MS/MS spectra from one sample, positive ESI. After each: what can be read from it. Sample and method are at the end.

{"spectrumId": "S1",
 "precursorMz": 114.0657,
 "data": {"114.065": [1000, "C4H8N3O+ precursor"], "97.011": 110, "86.071": [188, "C3H8N3+"], "86.059": 171, "72.044": [489, "C3H6NO+"], "71.032": 134, "70.065": 101, "68.049": 540, "60.044": [106, "C2H6NO+"], "55.017": [430, "C3H3O+"]}}
Result: Likely formula C4H7N3O ([M+H]+, ion C4H8N3O+). (p = 0.71). Elutes at 2.5 min.
Ranked candidates: Creatinine, CN1CC(=O)NC1=N as [M+H]+: 15% | Creatine, CN(CC(=O)O)C(=N)N as [M+H-H2O]+: 8% | something else: 77%

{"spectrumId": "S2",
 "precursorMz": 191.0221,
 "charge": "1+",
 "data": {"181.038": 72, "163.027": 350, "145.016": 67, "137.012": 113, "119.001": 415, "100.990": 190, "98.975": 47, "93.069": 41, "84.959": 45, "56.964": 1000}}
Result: Reads as calcium adduct ion (CaC5H11O5+). (p = 0.77). Elutes at 2.5 min.

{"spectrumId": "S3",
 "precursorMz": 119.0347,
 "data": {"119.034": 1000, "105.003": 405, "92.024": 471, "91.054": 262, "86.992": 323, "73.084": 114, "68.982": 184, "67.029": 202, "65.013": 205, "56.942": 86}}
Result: Composition C5H3N4+; not identified further. This ion alone may not settle the call. Elutes at 2.5 min.

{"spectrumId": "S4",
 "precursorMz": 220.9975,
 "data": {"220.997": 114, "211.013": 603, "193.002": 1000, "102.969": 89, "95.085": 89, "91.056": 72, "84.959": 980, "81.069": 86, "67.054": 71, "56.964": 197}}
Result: Reads as calcium adduct ion (CaC6H5N4O3+). (p = 0.55). Elutes at 2.5 min.

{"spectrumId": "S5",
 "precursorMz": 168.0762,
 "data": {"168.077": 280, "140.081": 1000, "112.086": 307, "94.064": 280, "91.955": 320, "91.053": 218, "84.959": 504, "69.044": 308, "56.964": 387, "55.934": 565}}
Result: Composition C7H10N3O2+; not identified further. This ion alone may not settle the call. Elutes at 2.5 min.

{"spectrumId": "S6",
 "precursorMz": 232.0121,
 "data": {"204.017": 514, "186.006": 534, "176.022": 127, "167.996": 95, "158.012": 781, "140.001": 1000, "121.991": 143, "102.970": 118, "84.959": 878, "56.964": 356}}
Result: Reads as calcium adduct ion (CaC6H10NO6+). (p = 0.95). Elutes at 2.5 min.

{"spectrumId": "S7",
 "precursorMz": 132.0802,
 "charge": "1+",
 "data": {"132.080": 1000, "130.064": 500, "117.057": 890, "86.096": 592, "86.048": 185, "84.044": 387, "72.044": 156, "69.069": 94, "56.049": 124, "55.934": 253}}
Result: Composition C9H10N+; not identified further. Elutes at 2.5 min.

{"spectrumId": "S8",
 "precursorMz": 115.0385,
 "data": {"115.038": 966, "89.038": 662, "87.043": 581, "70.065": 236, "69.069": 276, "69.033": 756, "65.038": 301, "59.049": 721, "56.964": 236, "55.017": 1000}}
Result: Losses from the precursor: CO to 87.043, CH2O2 to 69.033, C2H4O2 to 55.017. Small ions: 87.043 C4H7O2+, 69.033 C4H5O+, 65.038 C5H5+, 59.049 C3H7O+, 55.017 C3H3O+. No confident formula. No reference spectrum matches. Elutes at 2.5 min.

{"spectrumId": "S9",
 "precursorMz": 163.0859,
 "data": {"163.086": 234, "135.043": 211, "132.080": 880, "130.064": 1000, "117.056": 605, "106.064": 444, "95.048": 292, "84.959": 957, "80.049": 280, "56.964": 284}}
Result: Ion formula probably C9H11N2O+. Elutes at 2.5 min.

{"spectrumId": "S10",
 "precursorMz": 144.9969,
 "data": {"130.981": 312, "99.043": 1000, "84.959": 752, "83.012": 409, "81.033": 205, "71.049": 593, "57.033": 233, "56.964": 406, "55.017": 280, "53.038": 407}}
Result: Likely inorganic or metal-containing ion. A better scan would help confirm this. (p = 0.78). Elutes at 2.5 min.

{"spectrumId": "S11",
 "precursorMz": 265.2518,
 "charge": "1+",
 "data": {"158.996": 301, "116.985": 415, "98.975": 1000, "95.085": [340, "C7H11+"], "83.085": [334, "C6H11+"], "81.069": [388, "C6H9+"], "69.069": [522, "C5H9+"], "67.054": [285, "C5H7+"], "57.069": [306, "C4H9+"], "55.054": [385, "C4H7+"]}}
Result: Composition C18H33O+; not identified further. (p = 0.96). Elutes at 2.5 min.

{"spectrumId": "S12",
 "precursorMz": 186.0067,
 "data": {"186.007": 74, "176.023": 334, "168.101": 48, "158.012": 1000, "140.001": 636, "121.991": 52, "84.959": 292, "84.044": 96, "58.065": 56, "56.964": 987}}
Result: Reads as calcium adduct ion (CaC5H8NO4+). (p = 0.73). Elutes at 2.5 min.

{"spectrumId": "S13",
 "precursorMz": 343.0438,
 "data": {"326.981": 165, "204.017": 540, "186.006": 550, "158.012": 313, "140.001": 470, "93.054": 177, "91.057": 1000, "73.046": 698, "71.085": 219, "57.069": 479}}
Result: Small ions: 93.054 C3H9O3+, 71.085 C5H11+, 57.069 C4H9+. No confident formula. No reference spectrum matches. Elutes at 2.5 min.

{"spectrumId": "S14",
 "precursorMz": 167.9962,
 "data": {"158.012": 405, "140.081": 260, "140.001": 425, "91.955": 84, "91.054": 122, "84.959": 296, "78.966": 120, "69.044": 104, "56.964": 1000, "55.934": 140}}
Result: Reads as calcium adduct ion (CaC5H6NO3+). (p = 0.65). Elutes at 2.5 min.

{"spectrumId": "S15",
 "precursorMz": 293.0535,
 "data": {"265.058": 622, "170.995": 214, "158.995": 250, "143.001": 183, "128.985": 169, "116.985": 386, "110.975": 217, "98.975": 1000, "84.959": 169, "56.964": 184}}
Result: Reads as calcium adduct ion (CaC9H17O8+). (p = 0.96). Elutes at 2.6 min.

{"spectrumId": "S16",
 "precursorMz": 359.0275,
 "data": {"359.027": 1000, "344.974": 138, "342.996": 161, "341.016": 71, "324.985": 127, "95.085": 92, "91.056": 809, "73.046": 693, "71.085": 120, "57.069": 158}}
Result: Small ions: 95.085 C7H11+, 71.085 C5H11+, 57.069 C4H9+. No confident formula. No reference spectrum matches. Elutes at 2.6 min.

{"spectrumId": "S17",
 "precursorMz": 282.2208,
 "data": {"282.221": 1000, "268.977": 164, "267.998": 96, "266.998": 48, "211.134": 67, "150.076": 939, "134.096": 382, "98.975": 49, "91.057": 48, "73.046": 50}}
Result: Composition C20H28N+; not identified further. Elutes at 2.6 min.

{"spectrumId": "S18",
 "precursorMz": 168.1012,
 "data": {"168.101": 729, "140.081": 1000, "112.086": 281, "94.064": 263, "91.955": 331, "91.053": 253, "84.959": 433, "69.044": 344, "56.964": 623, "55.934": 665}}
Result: Ion formula probably C9H14NO2+. Much of the strong signal is not assigned to this ion. Elutes at 2.6 min.

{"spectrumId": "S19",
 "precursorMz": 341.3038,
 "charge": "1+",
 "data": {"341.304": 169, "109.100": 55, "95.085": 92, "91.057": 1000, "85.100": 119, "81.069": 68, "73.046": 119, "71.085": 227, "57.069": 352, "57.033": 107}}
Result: Composition C21H41O3+; not identified further. Much of the strong signal is not assigned to this ion. Elutes at 2.6 min.

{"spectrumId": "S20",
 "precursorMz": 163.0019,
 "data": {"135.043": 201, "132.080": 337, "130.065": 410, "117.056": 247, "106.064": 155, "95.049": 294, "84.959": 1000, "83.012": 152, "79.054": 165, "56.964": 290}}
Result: Small ions: 83.012 C4H3O2+. No confident formula. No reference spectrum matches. Elutes at 2.6 min.

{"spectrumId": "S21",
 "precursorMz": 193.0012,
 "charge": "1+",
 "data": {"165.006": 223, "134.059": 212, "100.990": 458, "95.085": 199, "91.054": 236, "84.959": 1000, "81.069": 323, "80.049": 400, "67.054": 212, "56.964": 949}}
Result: Reads as calcium adduct ion (CaC4H9O6+). (p = 0.77). Elutes at 2.6 min.

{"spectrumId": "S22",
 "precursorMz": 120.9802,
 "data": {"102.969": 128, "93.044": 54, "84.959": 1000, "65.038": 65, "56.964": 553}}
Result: Reads as calcium adduct ion (CaCH5O4+). (p = 0.56). Elutes at 2.6 min.

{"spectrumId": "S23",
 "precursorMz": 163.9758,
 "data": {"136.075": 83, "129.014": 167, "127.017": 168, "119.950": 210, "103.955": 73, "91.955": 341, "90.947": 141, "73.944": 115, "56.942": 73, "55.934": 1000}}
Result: Reads as iron adduct ion (FeC3H8O4+). (p = 0.97). Elutes at 2.6 min.

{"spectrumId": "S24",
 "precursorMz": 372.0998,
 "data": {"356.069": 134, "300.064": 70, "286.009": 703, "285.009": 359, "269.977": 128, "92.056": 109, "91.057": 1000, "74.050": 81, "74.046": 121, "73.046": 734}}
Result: No confident formula. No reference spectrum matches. Elutes at 2.6 min.

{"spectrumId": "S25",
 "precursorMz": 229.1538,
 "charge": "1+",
 "data": {"229.154": [1000, "C11H21N2O3+ precursor"], "170.080": [21, "C8H12NO3+"], "142.085": [488, "C7H12NO2+"], "124.075": [50, "C7H10NO+"], "114.090": [23, "C6H12NO+"], "114.054": [62, "C5H8NO2+"], "70.064": [463, "C4H8N+"], "60.080": [120, "C3H10N+"], "59.072": 20, "58.064": [87, "C3H8N+"]}}
Result: Tentatively Tmap, CC(C(=O)N1CCCC1C(=O)[O-])[N+](C)(C)C (C11H21N2O3, [M]+). (p = 0.70). Elutes at 2.6 min.
Ranked candidates for C11H20N2O3 [M]+: Tmap, CC(C(=O)N1CCCC1C(=O)[O-])[N+](C)(C)C: 70% | something else: 30%

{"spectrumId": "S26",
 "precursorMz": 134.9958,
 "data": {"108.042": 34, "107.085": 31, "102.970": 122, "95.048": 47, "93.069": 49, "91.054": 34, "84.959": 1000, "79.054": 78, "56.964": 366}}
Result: Reads as calcium adduct ion (CaC2H7O4+). (p = 0.78). Elutes at 2.6 min.

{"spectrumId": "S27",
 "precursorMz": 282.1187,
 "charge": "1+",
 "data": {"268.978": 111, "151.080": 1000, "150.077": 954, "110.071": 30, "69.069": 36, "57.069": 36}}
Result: Composition C11H16N5O4+; not identified further. Much of the strong signal is not assigned to this ion. Elutes at 2.6 min.

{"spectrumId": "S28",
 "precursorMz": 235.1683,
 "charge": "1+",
 "data": {"235.168": [877, "C15H23O2+ precursor"], "179.106": [475, "C11H15O2+"], "95.085": [158, "C7H11+"], "93.069": [78, "C7H9+"], "84.959": 91, "81.069": [138, "C6H9+"], "79.053": [94, "C6H7+"], "67.054": [83, "C5H7+"], "57.069": [1000, "C4H9+"], "56.964": 76}}
Result: Tentatively 3,5-Ditert-butyl-4-hydroxybenzaldehyde, CC(C)(C)c1cc(C=O)cc(C(C)(C)C)c1O or a related isomer (C15H22O2, [M+H]+). (p = 0.53). Elutes at 2.6 min.
Ranked candidates for C15H22O2 [M+H]+: 3,5-Ditert-butyl-4-hydroxybenzaldehyde, CC(C)(C)c1cc(C=O)cc(C(C)(C)C)c1O: 36% | 3,5-Di-tert-butylsalicylaldehyde, CC(C)(C)c1cc(C=O)c(O)c(C(C)(C)C)c1: 12% | something else: 52%

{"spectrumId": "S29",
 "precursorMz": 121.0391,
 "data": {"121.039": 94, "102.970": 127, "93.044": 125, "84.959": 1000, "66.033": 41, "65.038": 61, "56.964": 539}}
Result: Ion formula probably C6H5N2O+. Much of the strong signal is not assigned to this ion. Elutes at 2.6 min.

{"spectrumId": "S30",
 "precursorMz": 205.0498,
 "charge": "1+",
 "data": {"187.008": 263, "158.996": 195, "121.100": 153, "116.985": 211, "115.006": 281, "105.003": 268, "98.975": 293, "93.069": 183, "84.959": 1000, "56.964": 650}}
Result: No confident formula. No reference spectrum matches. Elutes at 2.6 min.

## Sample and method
Source: Homo sapiens
MS platform: Orbitrap Fusion Lumos
Extract: cold ethanol protein precipitation
Method: C18 HSS T3, positive mode
Material: plasma (NIST SRM 1950)
Data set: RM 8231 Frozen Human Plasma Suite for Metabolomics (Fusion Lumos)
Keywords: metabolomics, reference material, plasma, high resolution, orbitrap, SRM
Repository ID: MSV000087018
